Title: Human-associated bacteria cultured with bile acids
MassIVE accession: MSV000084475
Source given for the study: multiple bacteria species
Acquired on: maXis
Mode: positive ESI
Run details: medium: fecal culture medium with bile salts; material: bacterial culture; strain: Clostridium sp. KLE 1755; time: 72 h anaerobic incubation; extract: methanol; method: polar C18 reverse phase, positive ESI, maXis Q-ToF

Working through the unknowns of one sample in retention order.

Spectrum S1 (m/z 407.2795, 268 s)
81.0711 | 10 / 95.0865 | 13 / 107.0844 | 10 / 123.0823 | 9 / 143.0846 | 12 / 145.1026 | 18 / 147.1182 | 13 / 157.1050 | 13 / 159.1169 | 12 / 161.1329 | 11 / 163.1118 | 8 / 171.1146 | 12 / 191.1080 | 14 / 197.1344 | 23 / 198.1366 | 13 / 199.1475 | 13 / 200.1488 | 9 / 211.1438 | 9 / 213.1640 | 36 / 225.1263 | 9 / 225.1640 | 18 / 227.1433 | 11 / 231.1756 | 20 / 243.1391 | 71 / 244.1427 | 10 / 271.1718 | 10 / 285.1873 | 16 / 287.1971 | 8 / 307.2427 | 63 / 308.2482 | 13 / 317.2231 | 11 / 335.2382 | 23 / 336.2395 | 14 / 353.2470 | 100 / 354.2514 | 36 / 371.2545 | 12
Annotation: [M+H]+ of C24H38O5, probably 3-alpha-7-beta-12-keto, CC(CCC(=O)O)C1CCC2C3C(O)CC4CC(O)CCC4(C)C3CC(=O)C12C.

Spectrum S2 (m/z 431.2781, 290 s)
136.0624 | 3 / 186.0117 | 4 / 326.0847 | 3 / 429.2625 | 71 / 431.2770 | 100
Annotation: Composition C24H40NaO5+; not identified further. A better scan would help confirm this.

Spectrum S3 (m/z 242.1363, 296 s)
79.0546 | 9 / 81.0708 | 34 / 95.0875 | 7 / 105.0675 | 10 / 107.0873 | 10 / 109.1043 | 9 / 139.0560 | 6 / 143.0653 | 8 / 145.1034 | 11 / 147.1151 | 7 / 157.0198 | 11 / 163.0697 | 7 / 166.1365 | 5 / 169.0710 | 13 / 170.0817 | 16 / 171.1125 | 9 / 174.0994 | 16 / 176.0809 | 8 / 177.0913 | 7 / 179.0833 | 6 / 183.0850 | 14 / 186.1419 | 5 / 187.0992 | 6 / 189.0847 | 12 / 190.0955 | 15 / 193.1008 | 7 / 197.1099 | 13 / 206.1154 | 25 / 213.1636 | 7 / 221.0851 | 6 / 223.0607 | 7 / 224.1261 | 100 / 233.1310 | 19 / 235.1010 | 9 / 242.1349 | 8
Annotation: Precursor loses H2O to 224.1261, 2 H2O to 206.1154. Low-mass fragments fit 170.0817 C8H12NO3+. Tentative formulas, best first: C10H21NNaO4+ (48% of fragment height).

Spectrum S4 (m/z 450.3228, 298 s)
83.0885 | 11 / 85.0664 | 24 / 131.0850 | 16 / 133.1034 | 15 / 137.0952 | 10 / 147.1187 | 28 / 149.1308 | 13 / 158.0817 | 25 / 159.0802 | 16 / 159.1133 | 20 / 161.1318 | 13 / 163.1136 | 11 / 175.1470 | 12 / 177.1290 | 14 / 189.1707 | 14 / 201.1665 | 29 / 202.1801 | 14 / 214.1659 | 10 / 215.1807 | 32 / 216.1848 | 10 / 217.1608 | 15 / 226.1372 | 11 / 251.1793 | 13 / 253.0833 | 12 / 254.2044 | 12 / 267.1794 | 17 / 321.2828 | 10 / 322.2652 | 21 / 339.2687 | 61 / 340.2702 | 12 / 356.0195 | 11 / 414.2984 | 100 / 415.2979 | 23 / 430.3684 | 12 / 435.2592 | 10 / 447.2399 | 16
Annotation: Likely Glycoursodeoxycholic acid, CC(CCC(=O)NCC(=O)O)C1CCC2C3C(O)CC4CC(O)CCC4(C)C3CCC12C or a close isomer (C26H43NO5, [M+H]+).

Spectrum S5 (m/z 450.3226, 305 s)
76.0400 | 14 "C2H6NO2+" / 93.0714 | 12 / 95.0873 | 19 / 107.0864 | 21 "C8H11+" / 109.1021 | 18 "C8H13+" / 121.1015 | 15 "C9H13+" / 133.1020 | 25 "C10H13+" / 135.1176 | 25 "C10H15+" / 147.1164 | 27 "C11H15+" / 149.1329 | 19 "C11H17+" / 158.0828 | 26 / 161.1350 | 38 / 163.1485 | 18 "C12H19+" / 173.1338 | 17 / 175.1487 | 14 "C13H19+" / 177.1281 | 13 "C12H17O+" / 187.1507 | 20 / 199.1482 | 16 "C15H19+" / 201.1651 | 23 / 211.1481 | 26 "C16H19+" / 213.1645 | 12 "C16H21+" / 215.1812 | 43 / 216.1847 | 16 / 227.1782 | 16 "C17H23+" / 229.1575 | 14 "C16H21O+" / 229.1949 | 11 "C17H25+" / 243.1761 | 24 / 243.2084 | 14 / 245.1892 | 12 "C17H25O+" / 257.1874 | 13 / 321.2590 | 57 "C24H33+ (loss of C2H11NO5)" / 322.2639 | 20 / 339.2694 | 100 "C24H35O+ (loss of C2H9NO4)" / 340.2748 | 16 / 414.3006 | 95 "C26H40NO3+ (loss of 2 H2O)" / 415.3043 | 33
Annotation: [M+H]+ of C26H43NO5, probably Glycoursodeoxycholic acid, CC(CCC(=O)NCC(=O)O)C1CCC2C3C(O)CC4CC(O)CCC4(C)C3CCC12C. Likely class: Steroids and steroid derivatives. Estimated probability 0.81.
Ranked candidates for C26H43NO5 [M+H]+: Glycoursodeoxycholic acid, CC(CCC(=O)NCC(=O)O)C1CCC2C3C(O)CC4CC(O)CCC4(C)C3CCC12C (81%) | glycodeoxycholic acid, CC(CCC(=O)NCC(=O)O)C1CCC2C3CCC4CC(O)CCC4(C)C3CC(O)C12C (3%) | not listed (16%)

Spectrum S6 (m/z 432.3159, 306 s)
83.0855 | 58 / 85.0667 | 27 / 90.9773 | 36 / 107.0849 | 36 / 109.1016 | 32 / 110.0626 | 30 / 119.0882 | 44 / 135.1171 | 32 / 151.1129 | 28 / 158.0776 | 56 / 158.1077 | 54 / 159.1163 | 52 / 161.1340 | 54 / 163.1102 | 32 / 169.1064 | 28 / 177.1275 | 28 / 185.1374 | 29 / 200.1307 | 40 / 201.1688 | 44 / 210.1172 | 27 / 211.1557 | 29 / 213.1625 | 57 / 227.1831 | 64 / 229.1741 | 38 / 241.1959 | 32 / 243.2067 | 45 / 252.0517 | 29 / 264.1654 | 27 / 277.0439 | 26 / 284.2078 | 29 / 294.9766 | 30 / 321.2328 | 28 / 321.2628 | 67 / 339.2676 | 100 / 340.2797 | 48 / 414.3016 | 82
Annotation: Low-mass fragments fit 159.1163 C12H15+, 135.1171 C10H15+, 109.1016 C8H13+, 107.0849 C8H11+, 83.0855 C6H11+.

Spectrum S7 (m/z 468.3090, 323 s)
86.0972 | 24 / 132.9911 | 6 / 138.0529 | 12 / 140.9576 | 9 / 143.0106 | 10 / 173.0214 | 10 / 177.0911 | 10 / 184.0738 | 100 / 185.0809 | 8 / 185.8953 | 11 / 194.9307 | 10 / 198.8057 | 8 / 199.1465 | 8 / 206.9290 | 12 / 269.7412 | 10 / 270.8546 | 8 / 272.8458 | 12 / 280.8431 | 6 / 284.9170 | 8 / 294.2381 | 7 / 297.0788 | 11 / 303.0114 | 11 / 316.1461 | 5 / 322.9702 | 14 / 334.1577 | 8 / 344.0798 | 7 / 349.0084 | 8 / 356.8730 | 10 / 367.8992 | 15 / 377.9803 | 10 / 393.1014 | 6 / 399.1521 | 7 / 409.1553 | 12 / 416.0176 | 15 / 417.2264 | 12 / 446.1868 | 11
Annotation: Best ion formula, uncertain: C22H47NO7P+. Much of the strong signal is not assigned to this ion.

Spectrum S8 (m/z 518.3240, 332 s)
86.0966 | 10 "C5H12N+" / 104.1083 | 3 / 125.0011 | 5 / 184.0751 | 100 "C12H10NO+" / 185.0771 | 12
Annotation: A weak lead: LPC 18:3, C26H48NO7P, [M+H]+. A better scan would help confirm this. Estimated probability 0.52.

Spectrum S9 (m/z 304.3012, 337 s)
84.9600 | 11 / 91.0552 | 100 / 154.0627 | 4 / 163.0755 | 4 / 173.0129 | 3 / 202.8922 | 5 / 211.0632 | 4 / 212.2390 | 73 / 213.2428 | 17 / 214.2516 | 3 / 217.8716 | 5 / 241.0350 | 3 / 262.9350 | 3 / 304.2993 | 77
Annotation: Composition C21H38N+; not identified further. A better scan would help confirm this.

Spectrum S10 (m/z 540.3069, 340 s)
81.0688 | 4 / 86.0986 | 7 / 95.0873 | 3 / 104.1073 | 37 "C5H14NO+" / 105.0715 | 7 / 146.1041 | 3 / 146.9825 | 43 "C2H5NaO4P+" / 184.0740 | 6 / 244.2076 | 3 / 277.1467 | 3 / 288.9959 | 4 / 290.8753 | 3 / 294.8860 | 3 / 335.2564 | 21 / 377.2355 | 3 / 378.8408 | 3 / 392.8244 | 3 / 411.2084 | 4 / 436.2556 | 4 / 437.2162 | 4 / 442.2162 | 3 / 449.8776 | 3 / 481.2326 | 100 "C23H39NaO7P+ (loss of C3H9N)" / 482.2379 | 42 / 483.1494 | 5 / 483.2327 | 11 "C22H39NNaO7P+•" / 493.2124 | 3 / 498.2378 | 4 / 515.2371 | 4 / 517.2280 | 3 / 540.3009 | 18 "precursor"
Annotation: Ion C26H48NNaO7P+, likely [M+Na]+ of C26H48NO7P; structure open. Likely class: Glycerophospholipids. Estimated probability 0.91.

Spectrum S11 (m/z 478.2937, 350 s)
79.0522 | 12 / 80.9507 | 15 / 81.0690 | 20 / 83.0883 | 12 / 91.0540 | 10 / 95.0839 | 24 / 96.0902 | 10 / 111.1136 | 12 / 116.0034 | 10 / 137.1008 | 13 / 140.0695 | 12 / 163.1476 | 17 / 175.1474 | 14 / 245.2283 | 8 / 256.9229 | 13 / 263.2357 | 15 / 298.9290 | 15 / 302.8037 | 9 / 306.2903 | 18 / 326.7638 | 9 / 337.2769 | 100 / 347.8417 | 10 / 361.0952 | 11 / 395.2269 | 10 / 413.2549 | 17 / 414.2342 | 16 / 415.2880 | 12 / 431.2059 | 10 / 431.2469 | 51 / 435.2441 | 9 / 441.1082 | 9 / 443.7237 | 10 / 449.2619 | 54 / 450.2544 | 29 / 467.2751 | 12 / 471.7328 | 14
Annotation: Best ion formula, uncertain: C23H45NO7P+.

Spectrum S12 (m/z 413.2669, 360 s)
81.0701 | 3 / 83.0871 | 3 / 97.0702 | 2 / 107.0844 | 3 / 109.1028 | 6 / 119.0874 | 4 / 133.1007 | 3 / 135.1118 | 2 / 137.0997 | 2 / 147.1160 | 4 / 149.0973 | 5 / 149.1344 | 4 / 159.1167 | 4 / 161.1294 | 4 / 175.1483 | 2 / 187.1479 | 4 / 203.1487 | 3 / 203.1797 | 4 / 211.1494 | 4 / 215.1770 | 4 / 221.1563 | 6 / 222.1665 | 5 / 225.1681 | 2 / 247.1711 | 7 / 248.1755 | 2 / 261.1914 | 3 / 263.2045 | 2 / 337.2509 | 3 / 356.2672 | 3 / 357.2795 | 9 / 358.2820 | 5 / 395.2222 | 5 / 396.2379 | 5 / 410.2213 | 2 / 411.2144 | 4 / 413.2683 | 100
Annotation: Composition C24H38NaO4+; not identified further.

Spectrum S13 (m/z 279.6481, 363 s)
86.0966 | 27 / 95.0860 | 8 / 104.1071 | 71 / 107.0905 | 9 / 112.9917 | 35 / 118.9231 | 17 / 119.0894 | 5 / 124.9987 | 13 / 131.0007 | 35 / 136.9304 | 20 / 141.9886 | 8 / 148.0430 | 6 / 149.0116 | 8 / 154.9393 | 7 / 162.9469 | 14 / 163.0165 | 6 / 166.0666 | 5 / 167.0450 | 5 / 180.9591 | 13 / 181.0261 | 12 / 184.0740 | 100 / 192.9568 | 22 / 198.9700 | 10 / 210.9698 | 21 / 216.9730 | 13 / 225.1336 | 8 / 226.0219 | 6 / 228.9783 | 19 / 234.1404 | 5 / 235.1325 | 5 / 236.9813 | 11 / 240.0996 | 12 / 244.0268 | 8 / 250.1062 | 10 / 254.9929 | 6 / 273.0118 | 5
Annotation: Unknown.

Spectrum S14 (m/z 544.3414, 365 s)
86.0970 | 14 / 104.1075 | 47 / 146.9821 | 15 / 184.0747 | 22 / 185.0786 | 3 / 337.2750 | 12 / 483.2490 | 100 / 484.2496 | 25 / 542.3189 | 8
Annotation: Composition C28H51NO7P+; not identified further. Much of the strong signal is not assigned to this ion.

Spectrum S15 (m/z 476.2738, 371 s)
80.9504 | 5 / 83.0618 | 5 / 96.9970 | 6 / 97.1015 | 7 "C7H13+" / 120.9679 | 8 "C2H2O4P+" / 130.9666 | 7 / 140.0667 | 5 / 176.9943 | 8 / 180.9577 | 5 / 195.0025 | 25 "C3H9NaO6P+" / 197.9196 | 4 / 199.1490 | 4 "C15H19+" / 214.0077 | 7 "C2H10NNaO7P+" / 235.0571 | 4 / 251.0420 | 5 / 257.1097 | 4 / 257.2505 | 8 / 296.9034 | 5 / 307.1037 | 4 / 313.2465 | 5 / 313.2757 | 44 / 314.2699 | 8 "C18H36NO3+ (loss of C3H8NaO4P)" / 315.2955 | 5 / 353.2830 | 11 "C18H42O4P+ (loss of C3H2NNaO3)" / 355.2697 | 5 / 357.7975 | 5 / 380.1000 | 5 / 413.2385 | 5 / 415.2263 | 9 / 416.2279 | 8 / 432.1306 | 4 / 433.2311 | 100 "C19H39NaO7P+ (loss of C2H5N)" / 434.2381 | 18 / 435.2420 | 9 / 449.2542 | 6 / 467.2657 | 4
Annotation: A weak lead: LPE 16:0, C21H44NO7P, [M+Na]+. Estimated probability 0.58.

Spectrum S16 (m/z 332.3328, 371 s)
91.0545 | 91 "C7H7+" / 92.0578 | 7 / 155.9398 | 3 / 196.1129 | 3 / 240.2706 | 61 / 241.2739 | 17 / 242.2746 | 3 / 264.8779 | 3 / 332.3322 | 100 "precursor"
Annotation: Likely Benzyl-dimethyl-tetradecylammonium, CCCCCCCCCCCCCC[N+](C)(C)Cc1ccccc1 or a close isomer (C23H42N, [M]+). Likely class: Benzene and substituted derivatives. A better scan would help confirm this. Estimated probability 0.83.
Ranked candidates for C23H42N [M]+: Benzyl-dimethyl-tetradecylammonium, CCCCCCCCCCCCCC[N+](C)(C)Cc1ccccc1 (35%) | benzyl-dodecyl-methyl-propylazanium, CCCCCCCCCCCC[N+](C)(CCC)Cc1ccccc1 (3%) | not listed (62%)
